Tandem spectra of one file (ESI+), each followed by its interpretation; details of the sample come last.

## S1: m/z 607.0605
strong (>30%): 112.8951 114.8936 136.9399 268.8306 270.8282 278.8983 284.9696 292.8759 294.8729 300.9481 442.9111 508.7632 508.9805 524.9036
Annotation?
Reads as inorganic or metal-containing ion. It comes off at 22 s.

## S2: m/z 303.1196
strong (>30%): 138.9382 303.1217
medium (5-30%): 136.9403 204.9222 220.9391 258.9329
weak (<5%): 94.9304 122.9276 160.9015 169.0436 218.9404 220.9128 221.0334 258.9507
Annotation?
Composition C15H20NaO5+; not identified further. Another ion of the same compound would help confirm this. It comes off at 26 s.

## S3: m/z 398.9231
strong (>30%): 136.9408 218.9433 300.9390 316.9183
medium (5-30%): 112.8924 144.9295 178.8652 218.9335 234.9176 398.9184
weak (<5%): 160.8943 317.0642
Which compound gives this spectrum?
Reads as inorganic or metal-containing ion. It comes off at 26 s.

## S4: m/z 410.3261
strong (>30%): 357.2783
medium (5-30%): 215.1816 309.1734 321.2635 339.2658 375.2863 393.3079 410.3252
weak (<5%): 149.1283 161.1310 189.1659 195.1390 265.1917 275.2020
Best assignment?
Likely ChenoDeoxyCholic acid, CC(CCC(=O)O)C1CCC2C3C(O)CC4CC(O)CCC4(C)C3CCC12C or a close isomer (C24H40O4, [M+NH4]+). Likely class: Steroids and steroid derivatives. A better scan would help confirm this. It comes off at 38 s.
Peaks:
  215.1816 = C16H23+ (C8H21NO4 lost)
  357.2783 = C24H37O2+ (2 H2O + NH3 lost)
  410.3252 = precursor
Candidates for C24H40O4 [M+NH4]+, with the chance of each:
  Deoxycholic acid, CC(CCC(=O)O)C1CCC2C3CCC4CC(O)CCC4(C)C3CC(O)C12C 0.30
  ChenoDeoxyCholic acid, CC(CCC(=O)O)C1CCC2C3C(O)CC4CC(O)CCC4(C)C3CCC12C 0.10
  Hyodeoxycholic acid, CC(CCC(=O)O)C1CCC2C3CC(O)C4CC(O)CCC4(C)C3CCC12C 0.08
  11beta,12beta-Dihydroxy-5beta-cholan-24-oic Acid, CC(CCC(=O)O)C1CCC2C3CCC4CCCCC4(C)C3C(O)C(O)C12C 0.05
  CC(CCC(=O)O)C1CCC2C3CCC4CC(O)CCC4(C)C3C(O)CC12C 0.05
  not listed 0.42

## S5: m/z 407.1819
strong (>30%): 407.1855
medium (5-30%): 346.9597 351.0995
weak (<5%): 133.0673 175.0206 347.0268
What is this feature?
Composition C23H28NaO5+; not identified further. Another ion of the same compound would help confirm this. It comes off at 56 s.

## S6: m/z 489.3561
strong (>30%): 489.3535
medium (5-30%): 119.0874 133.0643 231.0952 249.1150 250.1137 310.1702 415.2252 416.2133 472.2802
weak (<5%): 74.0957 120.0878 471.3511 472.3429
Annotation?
Small ions: 74.0957 C4H12N+. No formula scored well. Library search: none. It comes off at 69 s.

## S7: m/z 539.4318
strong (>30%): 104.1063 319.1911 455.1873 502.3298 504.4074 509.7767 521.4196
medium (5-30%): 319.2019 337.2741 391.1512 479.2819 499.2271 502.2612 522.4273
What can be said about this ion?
Mass differences fit H2O to 521.4196. Small ions: 104.1063 C5H14NO+. Commonly read as 104.1063 (choline), though other structures fit. No formula scored well. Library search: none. It comes off at 82 s.

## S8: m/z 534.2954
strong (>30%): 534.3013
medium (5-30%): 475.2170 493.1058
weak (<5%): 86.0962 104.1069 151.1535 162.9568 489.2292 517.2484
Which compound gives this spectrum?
Best ion formula, uncertain: C24H50KNO7P+. Another ion of the same compound would help confirm this. It comes off at 84 s.

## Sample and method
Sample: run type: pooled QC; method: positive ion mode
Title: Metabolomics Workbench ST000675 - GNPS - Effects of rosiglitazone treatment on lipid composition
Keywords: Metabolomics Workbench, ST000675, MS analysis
